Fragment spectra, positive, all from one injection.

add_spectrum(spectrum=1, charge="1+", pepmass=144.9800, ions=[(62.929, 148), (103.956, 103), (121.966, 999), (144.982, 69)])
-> Likely inorganic or metal-containing ion. A better scan would help confirm this. (p = 0.58). Elutes at 323 s.

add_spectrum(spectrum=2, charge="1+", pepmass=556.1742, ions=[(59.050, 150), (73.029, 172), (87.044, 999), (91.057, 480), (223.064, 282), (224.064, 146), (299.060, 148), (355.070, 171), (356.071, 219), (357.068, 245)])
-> Small ions: 87.044 C4H7O2+, 73.029 C3H5O2+, 59.050 C3H7O+. No confident formula. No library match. Elutes at 344 s.

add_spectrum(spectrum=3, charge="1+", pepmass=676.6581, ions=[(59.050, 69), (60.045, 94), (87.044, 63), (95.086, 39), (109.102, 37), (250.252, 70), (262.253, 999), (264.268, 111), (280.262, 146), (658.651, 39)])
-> Fragment formulas: 280.262 C18H34NO+, 262.253 C18H32N+. A weak lead: Cer 44:2;O2, C44H85NO3, [M+H]+. (p = 0.58). Elutes at 385 s.

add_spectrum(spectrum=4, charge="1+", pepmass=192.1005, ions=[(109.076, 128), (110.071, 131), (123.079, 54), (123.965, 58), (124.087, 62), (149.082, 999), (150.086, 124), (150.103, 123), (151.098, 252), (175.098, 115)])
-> Tentative composition C11H14NO2+. A better scan would help confirm this. Elutes at 406 s.

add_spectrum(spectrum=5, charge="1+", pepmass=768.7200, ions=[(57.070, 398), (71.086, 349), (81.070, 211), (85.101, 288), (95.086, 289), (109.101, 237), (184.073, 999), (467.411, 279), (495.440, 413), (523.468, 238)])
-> Small ions: 95.086 C7H11+, 71.086 C5H11+, 57.070 C4H9+. No confident formula. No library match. Elutes at 438 s.

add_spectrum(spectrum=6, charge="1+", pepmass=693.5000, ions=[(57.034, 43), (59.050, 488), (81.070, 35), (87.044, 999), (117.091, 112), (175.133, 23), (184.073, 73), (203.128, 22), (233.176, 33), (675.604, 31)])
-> Small ions: 87.044 C4H7O2+, 59.050 C3H7O+. No confident formula. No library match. Elutes at 452 s.

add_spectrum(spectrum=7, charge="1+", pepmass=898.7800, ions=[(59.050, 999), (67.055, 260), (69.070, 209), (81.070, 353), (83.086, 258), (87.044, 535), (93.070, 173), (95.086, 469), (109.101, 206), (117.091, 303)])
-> Fragments: 95.086 C7H11+, 87.044 C4H7O2+, 81.070 C6H9+, 59.050 C3H7O+. Tentative composition C57H104NO6+. Elutes at 453 s.

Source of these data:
Instrument: Q Exactive
Run details: method: C18 positive ESI, Q Exactive; run type: blank
Title: Amerindians UrbanizationGradient
Tags: feces, urine, skin, urban
